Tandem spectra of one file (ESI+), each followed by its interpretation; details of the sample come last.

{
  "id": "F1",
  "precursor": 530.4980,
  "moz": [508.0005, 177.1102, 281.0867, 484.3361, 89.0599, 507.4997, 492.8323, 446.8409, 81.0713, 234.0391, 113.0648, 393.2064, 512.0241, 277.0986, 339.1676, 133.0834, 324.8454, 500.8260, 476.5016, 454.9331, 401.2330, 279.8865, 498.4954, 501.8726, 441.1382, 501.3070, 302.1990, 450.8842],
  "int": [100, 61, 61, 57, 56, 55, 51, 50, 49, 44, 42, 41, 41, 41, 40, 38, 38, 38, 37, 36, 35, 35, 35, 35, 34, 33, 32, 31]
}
By mass alone: 89.0599 C4H9O2+, 81.0713 C6H9+. Possible markers: 89.0599 (polyethylene glycol unit). No formula scored well. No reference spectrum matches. Retention 298 s.

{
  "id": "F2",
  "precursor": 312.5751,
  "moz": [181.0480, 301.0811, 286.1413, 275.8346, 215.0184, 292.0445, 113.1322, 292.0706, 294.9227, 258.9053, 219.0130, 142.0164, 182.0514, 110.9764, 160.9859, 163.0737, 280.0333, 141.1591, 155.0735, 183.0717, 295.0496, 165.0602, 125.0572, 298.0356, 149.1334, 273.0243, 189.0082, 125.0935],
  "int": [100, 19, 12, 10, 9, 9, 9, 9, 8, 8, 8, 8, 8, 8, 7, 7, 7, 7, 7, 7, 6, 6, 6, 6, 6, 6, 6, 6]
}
No formula scored well. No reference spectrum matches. Retention 196 s.

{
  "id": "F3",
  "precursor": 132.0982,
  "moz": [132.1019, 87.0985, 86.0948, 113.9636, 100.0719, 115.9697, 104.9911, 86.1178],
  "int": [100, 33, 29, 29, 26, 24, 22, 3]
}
Losses from the precursor: CH4O to 100.0719. No formula scored well. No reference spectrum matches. Retention 273 s.

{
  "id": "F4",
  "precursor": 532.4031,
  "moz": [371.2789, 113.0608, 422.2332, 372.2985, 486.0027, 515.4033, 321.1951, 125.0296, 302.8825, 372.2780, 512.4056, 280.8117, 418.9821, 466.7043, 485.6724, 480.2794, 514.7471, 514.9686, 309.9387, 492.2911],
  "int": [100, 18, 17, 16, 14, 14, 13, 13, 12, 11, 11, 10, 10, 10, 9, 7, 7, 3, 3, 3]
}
Ranked ion formulas (unconfirmed): C32H54NO5+ (41% of fragment height). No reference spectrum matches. Retention 494 s.

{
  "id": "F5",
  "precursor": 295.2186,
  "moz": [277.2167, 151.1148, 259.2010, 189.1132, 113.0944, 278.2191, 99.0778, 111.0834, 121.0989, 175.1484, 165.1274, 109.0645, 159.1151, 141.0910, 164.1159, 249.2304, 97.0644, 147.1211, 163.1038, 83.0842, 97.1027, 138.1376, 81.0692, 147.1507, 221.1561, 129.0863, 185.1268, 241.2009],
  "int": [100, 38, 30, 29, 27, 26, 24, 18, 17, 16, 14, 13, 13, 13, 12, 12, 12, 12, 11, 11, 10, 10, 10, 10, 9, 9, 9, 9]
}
By mass alone: 147.1507 C7H19N2O+, 97.1027 C7H13+, 83.0842 C6H11+. No formula scored well. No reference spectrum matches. Retention 250 s.

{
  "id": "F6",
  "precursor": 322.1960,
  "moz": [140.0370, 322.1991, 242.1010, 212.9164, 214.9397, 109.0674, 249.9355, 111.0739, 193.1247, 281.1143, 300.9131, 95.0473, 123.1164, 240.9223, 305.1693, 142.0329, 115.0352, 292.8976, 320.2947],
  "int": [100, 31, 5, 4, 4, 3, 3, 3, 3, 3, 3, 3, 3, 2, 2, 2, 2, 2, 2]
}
Ranked ion formulas (unconfirmed): C17H28N3OS+ (46% of fragment height). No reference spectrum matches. Retention 296 s.

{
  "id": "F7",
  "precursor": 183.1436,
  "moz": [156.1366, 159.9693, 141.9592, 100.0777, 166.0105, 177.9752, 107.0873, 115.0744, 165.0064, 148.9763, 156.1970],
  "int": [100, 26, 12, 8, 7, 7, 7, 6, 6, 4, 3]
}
No formula scored well. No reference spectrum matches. Retention 194 s.

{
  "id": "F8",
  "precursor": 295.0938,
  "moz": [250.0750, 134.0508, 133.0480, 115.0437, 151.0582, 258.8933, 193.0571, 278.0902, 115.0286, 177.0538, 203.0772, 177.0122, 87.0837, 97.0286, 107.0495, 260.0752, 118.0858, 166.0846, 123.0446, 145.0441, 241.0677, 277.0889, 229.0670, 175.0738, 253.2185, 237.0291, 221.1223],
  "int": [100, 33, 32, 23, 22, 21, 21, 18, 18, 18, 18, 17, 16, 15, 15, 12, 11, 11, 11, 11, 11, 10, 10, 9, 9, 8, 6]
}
Losses from the precursor: C6H12O6 to 115.0286. By mass alone: 118.0858 C5H12NO2+. No formula scored well. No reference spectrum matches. Retention 154 s.

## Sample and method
Organism or sample type: Homo sapiens
Instrument: maXis
Preparation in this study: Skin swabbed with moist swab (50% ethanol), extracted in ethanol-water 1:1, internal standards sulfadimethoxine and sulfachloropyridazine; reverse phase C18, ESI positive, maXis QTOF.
Material: facial skin swab
Clinical group: healthy
Extract: ethanol-water 1:1
Method: C18 reverse phase, ESI positive, maXis
Dataset: Shiseido skin samples
Keywords: skin, beauty products
